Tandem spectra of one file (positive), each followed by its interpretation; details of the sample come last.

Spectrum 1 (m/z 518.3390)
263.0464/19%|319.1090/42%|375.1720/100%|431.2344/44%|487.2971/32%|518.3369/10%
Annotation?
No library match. Tentative formulas, best first: C30H49NO4P+ (100% of fragment height). Neutral losses: CH5N to 487.2971. Retention time: 394 s.

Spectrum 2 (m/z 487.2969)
263.0465/39% = C13H12O4P+|319.1091/50% = C17H20O4P+|375.1720/100% = C21H28O4P+|431.2343/20% = C25H36O4P+ loss of C4H8
Identity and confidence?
Tentatively CC(C)(C)c1cc2c(c(C(C)(C)C)c1)OP(=O)(O)Oc1c(cc(C(C)(C)C)cc1C(C)(C)C)C2 (C29H43O4P, [M+H]+). Retention time: 395 s.
Structure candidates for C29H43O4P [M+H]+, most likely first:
- CC(C)(C)c1cc2c(c(C(C)(C)C)c1)OP(=O)(O)Oc1c(cc(C(C)(C)C)cc1C(C)(C)C)C2: 0.54
- CC(C)(C)c1ccc2c(C(C)(C)C)c1Cc1c(C(C)(C)C)ccc(c1C(C)(C)C)OP(=O)(O)O2: 0.04
- COP1(=O)Oc2c(cc(C(C)(C)C)cc2C(C)(C)C)-c2cc(C(C)(C)C)cc(C(C)(C)C)c2O1: 0.04
- CC(C)(C)c1cc2c(c(C(C)(C)C)c1)Cc1c(cc(C(C)(C)C)cc1C(C)(C)C)OP(=O)(O)O2: 0.04
- other: 0.34

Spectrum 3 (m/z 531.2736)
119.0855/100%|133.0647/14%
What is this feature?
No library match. Tentative formulas, best first: C33H39O6+ (100% of fragment height). The first would be C33H38O6 as [M+H]+. Assuming C33H39O6+: fragment formulas: 133.0647 C9H9O+, 119.0855 C9H11+. Retention time: 398 s.

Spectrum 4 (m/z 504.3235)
263.0463/21% = C13H12O4P+|319.1089/43% = C17H20O4P+|375.1716/100% = C21H28O4P+|431.2341/46% = C25H36O4P+ loss of C4H11N|487.2968/27% = C29H44O4P+ loss of NH3
Which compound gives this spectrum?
Tentatively CC(C)(C)c1cc2c(c(C(C)(C)C)c1)OP(=O)(O)Oc1c(cc(C(C)(C)C)cc1C(C)(C)C)C2 (C29H43O4P, [M+NH4]+). Retention time: 399 s.
Structure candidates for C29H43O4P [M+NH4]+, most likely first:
- CC(C)(C)c1cc2c(c(C(C)(C)C)c1)OP(=O)(O)Oc1c(cc(C(C)(C)C)cc1C(C)(C)C)C2: 0.63
- other: 0.37

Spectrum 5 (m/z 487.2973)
263.0465/39% = C13H12O4P+|319.1091/52% = C17H20O4P+|375.1720/100% = C21H28O4P+|431.2344/21% = C25H36O4P+ loss of C4H8
What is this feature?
Tentatively CC(C)(C)c1cc2c(c(C(C)(C)C)c1)OP(=O)(O)Oc1c(cc(C(C)(C)C)cc1C(C)(C)C)C2 (C29H43O4P, [M+H]+). Retention time: 401 s.
Structure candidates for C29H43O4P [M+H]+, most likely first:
- CC(C)(C)c1cc2c(c(C(C)(C)C)c1)OP(=O)(O)Oc1c(cc(C(C)(C)C)cc1C(C)(C)C)C2: 0.54
- CC(C)(C)c1ccc2c(C(C)(C)C)c1Cc1c(C(C)(C)C)ccc(c1C(C)(C)C)OP(=O)(O)O2: 0.04
- COP1(=O)Oc2c(cc(C(C)(C)C)cc2C(C)(C)C)-c2cc(C(C)(C)C)cc(C(C)(C)C)c2O1: 0.04
- CC(C)(C)c1cc2c(c(C(C)(C)C)c1)Cc1c(cc(C(C)(C)C)cc1C(C)(C)C)OP(=O)(O)O2: 0.04
- other: 0.34

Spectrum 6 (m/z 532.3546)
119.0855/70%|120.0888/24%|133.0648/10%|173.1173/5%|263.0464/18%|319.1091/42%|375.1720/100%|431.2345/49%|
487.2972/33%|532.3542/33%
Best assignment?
Ion formula probably C31H48NO6+. What was isolated is the M+2 isotope of that ion. Retention time: 403 s.

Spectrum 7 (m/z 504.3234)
263.0464/19% = C13H12O4P+|319.1092/41% = C17H20O4P+|375.1721/100% = C21H28O4P+|431.2345/49% = C25H36O4P+ loss of C4H11N|487.2971/32% = C29H44O4P+ loss of NH3
Identity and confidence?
Tentatively CC(C)(C)c1cc2c(c(C(C)(C)C)c1)OP(=O)(O)Oc1c(cc(C(C)(C)C)cc1C(C)(C)C)C2 (C29H43O4P, [M+NH4]+). Retention time: 405 s.
Structure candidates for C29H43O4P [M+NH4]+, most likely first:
- CC(C)(C)c1cc2c(c(C(C)(C)C)c1)OP(=O)(O)Oc1c(cc(C(C)(C)C)cc1C(C)(C)C)C2: 0.63
- other: 0.37

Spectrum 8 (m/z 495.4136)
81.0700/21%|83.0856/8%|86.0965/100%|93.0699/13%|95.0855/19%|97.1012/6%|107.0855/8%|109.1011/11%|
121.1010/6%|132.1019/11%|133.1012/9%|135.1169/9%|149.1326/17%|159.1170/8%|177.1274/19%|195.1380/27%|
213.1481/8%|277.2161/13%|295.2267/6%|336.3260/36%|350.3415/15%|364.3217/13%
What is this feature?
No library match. Tentative formulas, best first: C29H55N2O4+ (100% of fragment height). Assuming C29H55N2O4+: main product ions: 364.3217 C23H42NO2+, 350.3415 C23H44NO+, 336.3260 C22H42NO+, 295.2267 C18H31O3+, 277.2161 C18H29O2+, 213.1481 C12H21O3+, 195.1380 C12H19O2+, 177.1274 C12H17O+, 159.1170 C12H15+, 149.1326 C11H17+, 135.1169 C10H15+, 133.1012 C10H13+, 132.1019 C6H14NO2+, 121.1010 C9H13+, 109.1011 C8H13+, 107.0855 C8H11+, 97.1012 C7H13+, 95.0855 C7H11+, 93.0699 C7H9+, 86.0965 C5H12N+, 83.0856 C6H11+, 81.0700 C6H9+. Retention time: 406 s.

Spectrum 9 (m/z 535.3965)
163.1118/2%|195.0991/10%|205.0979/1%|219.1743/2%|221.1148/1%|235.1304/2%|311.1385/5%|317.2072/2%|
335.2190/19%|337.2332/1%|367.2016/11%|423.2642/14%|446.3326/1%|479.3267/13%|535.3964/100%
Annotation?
Ion formula probably C30H56NaO6+. A better scan would help confirm this. Retention time: 407 s.

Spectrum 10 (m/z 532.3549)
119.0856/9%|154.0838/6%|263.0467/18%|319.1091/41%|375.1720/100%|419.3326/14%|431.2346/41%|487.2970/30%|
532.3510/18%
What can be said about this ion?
Ion formula probably C31H48NO6+. What was isolated is the M+2 isotope of that ion. Retention time: 413 s.

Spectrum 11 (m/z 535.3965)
95.0853/2% = C7H11+|195.0990/19% = C9H16NaO3+|221.1147/2% = C11H18NaO3+|223.0583/2% = C9H12NaO5+|235.1302/5% = C12H20NaO3+|313.2729/10% = C19H37O3+|329.0888/5%|335.2191/35% = C18H32NaO4+|
517.3867/2% = C30H54NaO5+ loss of H2O|535.3972/100% = C30H56NaO6+ (precursor)
Which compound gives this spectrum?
Ion C30H56NaO6+, likely [M+Na]+ of C30H56O6; structure open. Retention time: 413 s.

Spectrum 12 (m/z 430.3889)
81.0701/7% = C6H9+|83.0857/7% = C6H11+|85.1013/12% = C6H13+|95.0855/13% = C7H11+|97.0649/15% = C6H9O+|97.1012/7% = C7H13+|99.0805/6% = C6H11O+|107.0855/18% = C8H11+|
109.1011/9% = C8H13+|111.0805/13% = C7H11O+|121.1013/8% = C9H13+|123.1168/7% = C9H15+|139.0753/8% = C8H11O2+|153.0910/23% = C9H13O2+|157.0860/100% = C8H13O3+|216.1230/9%|
289.2886/18%|307.2986/8%|321.3150/19% = C22H41O+|331.2994/6% = C23H39O+ loss of C2H13NO3|349.3102/53% = C23H41O2+ loss of C2H11NO2|367.3209/94% = C23H43O3+ loss of C2H9NO
Best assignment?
Ion C25H52NO4+, likely [M+NH4]+ of C25H48O4; structure open. Retention time: 416 s.

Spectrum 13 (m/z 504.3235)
263.0465/21% = C13H12O4P+|319.1091/42% = C17H20O4P+|375.1720/100% = C21H28O4P+|431.2344/42% = C25H36O4P+ loss of C4H11N|487.2971/25% = C29H44O4P+ loss of NH3
What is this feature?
Tentatively CC(C)(C)c1cc2c(c(C(C)(C)C)c1)OP(=O)(O)Oc1c(cc(C(C)(C)C)cc1C(C)(C)C)C2 (C29H43O4P, [M+NH4]+). Retention time: 417 s.
Structure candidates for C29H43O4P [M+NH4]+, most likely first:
- CC(C)(C)c1cc2c(c(C(C)(C)C)c1)OP(=O)(O)Oc1c(cc(C(C)(C)C)cc1C(C)(C)C)C2: 0.63
- other: 0.37

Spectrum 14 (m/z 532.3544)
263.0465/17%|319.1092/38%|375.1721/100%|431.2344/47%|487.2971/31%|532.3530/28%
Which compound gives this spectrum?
Ion formula probably C31H48NO6+. What was isolated is the M+2 isotope of that ion. Retention time: 419 s.

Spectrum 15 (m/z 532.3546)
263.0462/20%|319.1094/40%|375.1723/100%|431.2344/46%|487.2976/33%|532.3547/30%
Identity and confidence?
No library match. Tentative formulas, best first: C31H51NO4P+ (86% of fragment height). The first would be C31H50NO4P as [M+H]+. Assuming C31H51NO4P+: fragments: 487.2976 C29H44O4P+, 431.2344 C25H36O4P+, 375.1723 C21H28O4P+, 319.1094 C17H20O4P+, 263.0462 C13H12O4P+. Neutral losses: C2H7N to 487.2976. Retention time: 425 s.

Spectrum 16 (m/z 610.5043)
81.0700/48% = C6H9+|83.0856/15% = C6H11+|93.0699/25% = C7H9+|95.0855/46% = C7H11+|97.1012/23% = C7H13+|107.0855/20% = C8H11+|109.1012/29% = C8H13+|119.0856/14% = C9H11+|
121.1011/21% = C9H13+|125.0961/23% = C8H13O+|133.1011/18% = C10H13+|135.1168/18% = C10H15+|147.1169/16% = C11H15+|149.1325/21% = C11H17+|151.1118/17% = C10H15O+|161.1326/19% = C12H17+|
189.1121/25% = C9H17O4+|195.1378/18% = C12H19O2+|277.2159/100% = C18H29O2+|279.2315/26% = C18H31O2+|295.2263/47% = C18H31O3+|311.2938/13% = C20H39O2+
What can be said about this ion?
Ion C36H68NO6+, likely [M+NH4]+ of C36H64O6; structure open. Retention time: 428 s.

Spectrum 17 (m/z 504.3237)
263.0464/20% = C13H12O4P+|319.1092/43% = C17H20O4P+|375.1721/100% = C21H28O4P+|431.2346/42% = C25H36O4P+ loss of C4H11N|487.2974/28% = C29H44O4P+ loss of NH3
Which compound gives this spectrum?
Tentatively CC(C)(C)c1cc2c(c(C(C)(C)C)c1)OP(=O)(O)Oc1c(cc(C(C)(C)C)cc1C(C)(C)C)C2 (C29H43O4P, [M+NH4]+). Retention time: 429 s.
Structure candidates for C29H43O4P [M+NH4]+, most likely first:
- CC(C)(C)c1cc2c(c(C(C)(C)C)c1)OP(=O)(O)Oc1c(cc(C(C)(C)C)cc1C(C)(C)C)C2: 0.63
- other: 0.37

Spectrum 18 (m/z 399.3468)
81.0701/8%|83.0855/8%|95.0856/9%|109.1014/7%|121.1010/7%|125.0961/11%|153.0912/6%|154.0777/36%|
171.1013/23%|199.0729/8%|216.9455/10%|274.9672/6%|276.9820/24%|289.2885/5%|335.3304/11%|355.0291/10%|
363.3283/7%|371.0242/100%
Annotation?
Ion C24H47O4+, likely [M+H]+ of C24H46O4; structure open. Retention time: 432 s.

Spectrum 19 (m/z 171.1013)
83.0857/40% = C6H11+ loss of C3H4O3|89.0710/100%|93.0699/11% = C7H9+ loss of C2H6O3|100.1121/38%|107.0855/28% = C8H11+ loss of CH2O2 + H2O|111.0804/48% = C7H11O+ loss of C2H4O2|125.0961/99% = C8H13O+ loss of CH2O2|147.9690/6%|
153.0911/13% = C9H13O2+ loss of H2O|171.1013/19% = C9H15O3+ (precursor)
What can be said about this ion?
Ion C9H15O3+, likely [M+H]+ of C9H14O3; structure open. Retention time: 435 s.

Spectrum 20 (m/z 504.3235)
249.0674/6% = C13H14O3P+|263.0465/18% = C13H12O4P+|305.1296/18% = C17H22O3P+|319.1092/37% = C17H20O4P+|361.1929/41% = C21H30O3P+|375.1723/100% = C21H28O4P+|417.2559/17% = C25H38O3P+ loss of C4H9NO|431.2347/47% = C25H36O4P+ loss of C4H11N|
473.3185/16%|487.2970/29% = C29H44O4P+ loss of NH3
Identity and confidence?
Tentatively CC(C)(C)c1cc2c(c(C(C)(C)C)c1)OP(=O)(O)Oc1c(cc(C(C)(C)C)cc1C(C)(C)C)C2 (C29H43O4P, [M+NH4]+). A better scan would help confirm this. Retention time: 436 s.
Structure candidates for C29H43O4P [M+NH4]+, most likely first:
- CC(C)(C)c1cc2c(c(C(C)(C)C)c1)OP(=O)(O)Oc1c(cc(C(C)(C)C)cc1C(C)(C)C)C2: 0.57
- other: 0.43

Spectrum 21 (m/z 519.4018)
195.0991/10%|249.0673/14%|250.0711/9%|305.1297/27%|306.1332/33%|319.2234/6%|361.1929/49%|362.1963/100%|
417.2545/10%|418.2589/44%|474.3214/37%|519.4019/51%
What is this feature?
Ion formula probably C30H56NaO5+. This ion alone may not settle the call. Much of the strong signal is not assigned to this ion. Retention time: 437 s.

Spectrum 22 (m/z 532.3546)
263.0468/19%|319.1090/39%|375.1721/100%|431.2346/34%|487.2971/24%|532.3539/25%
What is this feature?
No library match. Tentative formulas, best first: C31H51NO4P+ (96% of fragment height). Neutral losses: C2H7N to 487.2971. Retention time: 437 s.

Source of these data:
Source: Homo sapiens
MS platform: Q Exactive
Sample: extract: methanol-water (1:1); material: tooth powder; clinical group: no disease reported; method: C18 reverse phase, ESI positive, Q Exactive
Project: phase2 1000 teeth
Keywords: Teeth, Stains
